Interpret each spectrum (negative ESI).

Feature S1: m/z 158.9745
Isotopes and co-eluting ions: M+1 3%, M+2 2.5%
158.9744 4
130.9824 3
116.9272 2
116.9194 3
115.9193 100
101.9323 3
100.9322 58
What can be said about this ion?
Likely inorganic or metal-containing ion. Confidence 0.80. Elutes at 1.1 min. Collision energy 21.5.

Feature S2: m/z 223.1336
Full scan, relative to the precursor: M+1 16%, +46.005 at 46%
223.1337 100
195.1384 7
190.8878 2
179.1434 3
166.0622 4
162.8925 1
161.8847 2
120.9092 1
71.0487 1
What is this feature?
Ion formula C13H19O3-; adduct and structure open. This scan alone may not settle the call. Elutes at 1.1 min. Collision energy 21.5.

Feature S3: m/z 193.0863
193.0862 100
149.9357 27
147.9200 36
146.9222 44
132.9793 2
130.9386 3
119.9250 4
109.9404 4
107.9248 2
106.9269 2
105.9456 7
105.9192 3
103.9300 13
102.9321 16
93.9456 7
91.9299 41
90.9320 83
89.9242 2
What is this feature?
Likely inorganic or metal-containing ion. Confidence 0.80. The spectrum may be mixed. Elutes at 1.1 min. Collision energy 21.5.

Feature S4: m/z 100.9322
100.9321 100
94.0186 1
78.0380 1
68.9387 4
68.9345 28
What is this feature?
Likely inorganic or metal-containing ion. Confidence 0.65. Elutes at 1.1 min. Collision energy 21.5.

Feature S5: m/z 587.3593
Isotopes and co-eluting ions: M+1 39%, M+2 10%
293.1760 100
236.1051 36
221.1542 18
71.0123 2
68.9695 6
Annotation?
Tentative composition C34H51O8-. Confidence 0.77. Elutes at 1.1 min. Collision energy 21.5.
Fragment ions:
- 293.1760 C17H25O4-
- 236.1051 C13H16O4-•
- 221.1542 C14H21O2-

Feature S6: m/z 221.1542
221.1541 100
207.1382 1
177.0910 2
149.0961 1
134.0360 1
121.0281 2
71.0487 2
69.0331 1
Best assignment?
Tentative composition C14H21O2-. This scan alone may not settle the call. The spectrum may be mixed. Elutes at 1.1 min. Collision energy 21.5.

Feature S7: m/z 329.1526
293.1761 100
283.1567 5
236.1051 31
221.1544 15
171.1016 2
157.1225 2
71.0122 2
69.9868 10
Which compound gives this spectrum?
C17H26ClO4-; most likely C17H26O4 as [M+Cl]-. No structure assigned. Confidence 0.76. The spectrum may be mixed. Elutes at 1.1 min. Collision energy 21.5.
Fragment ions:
- 293.1761 C17H25O4- (loss of HCl)
- 221.1544 C14H21O2-

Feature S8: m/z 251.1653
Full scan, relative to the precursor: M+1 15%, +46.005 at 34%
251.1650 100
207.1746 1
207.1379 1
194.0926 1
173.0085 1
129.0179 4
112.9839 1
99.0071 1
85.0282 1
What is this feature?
Tentative composition C15H23O3-. This scan alone may not settle the call. Elutes at 1.1 min. Collision energy 21.5.

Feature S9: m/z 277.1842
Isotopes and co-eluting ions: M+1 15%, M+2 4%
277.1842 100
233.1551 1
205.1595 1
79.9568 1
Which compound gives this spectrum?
Ion formula C14H29O3S-; adduct and structure open. Class: Organic sulfonic acids and derivatives. This scan alone may not settle the call. Confidence 0.91. Elutes at 1.1 min. Collision energy 21.5.
Fragment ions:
- 277.1842 C14H29O3S- precursor
- 205.1595 C14H21O- (loss of H8O2S)
Chance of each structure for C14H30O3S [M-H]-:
- 0.30 tetradecane-1-sulfonic acid, CCCCCCCCCCCCCCS(=O)(=O)O
- 0.04 tetradecane-6-sulfonic acid, CCCCCCCCC(CCCCC)S(=O)(=O)O
- 0.03 tetradecane-5-sulfonic acid, CCCCCCCCCC(CCCC)S(=O)(=O)O
- 0.63 none of these

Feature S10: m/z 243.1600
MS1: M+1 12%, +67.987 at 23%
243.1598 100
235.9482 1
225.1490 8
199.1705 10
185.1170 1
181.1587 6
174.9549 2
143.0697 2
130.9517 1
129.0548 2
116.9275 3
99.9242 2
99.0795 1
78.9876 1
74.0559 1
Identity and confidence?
C13H23O4-; most likely C13H24O4 as [M-H]-. No structure assigned. Class: Fatty Acyls. This scan alone may not settle the call. Confidence 0.76. Elutes at 1.1 min. Collision energy 21.5.
Fragment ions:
- 243.1598 C13H23O4- precursor
- 225.1490 C13H21O3- (loss of H2O)
- 199.1705 C12H23O2- (loss of CO2)
- 181.1587 C12H21O- (loss of CH2O3)
- 129.0548 C6H9O3-

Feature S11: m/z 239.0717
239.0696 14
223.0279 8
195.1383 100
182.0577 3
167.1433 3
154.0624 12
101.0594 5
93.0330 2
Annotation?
Tentative composition C15H11O3-. Some main peaks are unassigned, so the spectrum may be mixed. The spectrum may be mixed. Elutes at 1.1 min. Collision energy 21.5.

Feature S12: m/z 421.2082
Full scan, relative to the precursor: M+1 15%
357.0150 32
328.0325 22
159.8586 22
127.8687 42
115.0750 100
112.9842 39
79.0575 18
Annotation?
Tentative composition C19H33O10-. This scan alone may not settle the call. Elutes at 1.1 min. Collision energy 21.5.

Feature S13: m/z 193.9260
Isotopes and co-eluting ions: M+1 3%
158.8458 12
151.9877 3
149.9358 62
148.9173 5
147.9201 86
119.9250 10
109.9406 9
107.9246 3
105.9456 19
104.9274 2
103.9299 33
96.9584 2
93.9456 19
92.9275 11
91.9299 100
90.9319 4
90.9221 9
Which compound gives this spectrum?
Likely inorganic or metal-containing ion. Confidence 0.80. Elutes at 1.2 min. Collision energy 21.5.

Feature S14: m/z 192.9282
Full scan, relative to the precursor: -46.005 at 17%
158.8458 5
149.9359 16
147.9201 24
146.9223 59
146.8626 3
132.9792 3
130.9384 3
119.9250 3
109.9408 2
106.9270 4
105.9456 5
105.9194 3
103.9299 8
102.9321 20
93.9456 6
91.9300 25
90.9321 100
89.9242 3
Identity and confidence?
Likely inorganic or metal-containing ion. Confidence 0.80. Elutes at 1.2 min. Collision energy 21.5.

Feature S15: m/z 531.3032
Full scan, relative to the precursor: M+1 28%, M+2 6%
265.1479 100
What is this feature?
Ion formula C24H51O8S2-; adduct and structure open. Class: Organic sulfuric acids and derivatives. This ion alone may not settle the call. Confidence 0.95. Elutes at 1.2 min. Collision energy 21.5.
Fragment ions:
- 265.1479 C12H25O4S-

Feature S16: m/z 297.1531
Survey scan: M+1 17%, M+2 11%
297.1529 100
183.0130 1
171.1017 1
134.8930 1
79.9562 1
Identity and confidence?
Ion formula C16H25O3S-; adduct and structure open. This scan alone may not settle the call. Elutes at 1.2 min. Collision energy 21.5.

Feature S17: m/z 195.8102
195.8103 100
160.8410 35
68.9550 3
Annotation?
Likely inorganic or metal-containing ion. This scan alone may not settle the call. Confidence 0.78. Elutes at 1.2 min. Collision energy 21.5.

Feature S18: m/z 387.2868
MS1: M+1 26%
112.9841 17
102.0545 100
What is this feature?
Tentative composition C20H39N2O5-. This scan alone may not settle the call. Elutes at 1.2 min. Collision energy 21.5.

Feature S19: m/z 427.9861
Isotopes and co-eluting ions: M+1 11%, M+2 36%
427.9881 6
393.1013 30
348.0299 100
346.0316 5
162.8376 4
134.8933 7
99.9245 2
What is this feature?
Mass differences fit SO3 to 348.0299. Ranked ion formulas (unconfirmed): C14H10N3O9S2- (49% of fragment height). Elutes at 1.2 min. Collision energy 21.5.

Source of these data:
Organism or sample type: Solanum lycopersicum
Mass spectrometer: Thermo Q Exactive Plus Orbitrap
Method: C30 reversed phase, negative mode
Treatment: control (no waterlogging)
Material: roots
Extract: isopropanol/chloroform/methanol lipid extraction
Strain: Moneymaker
Sample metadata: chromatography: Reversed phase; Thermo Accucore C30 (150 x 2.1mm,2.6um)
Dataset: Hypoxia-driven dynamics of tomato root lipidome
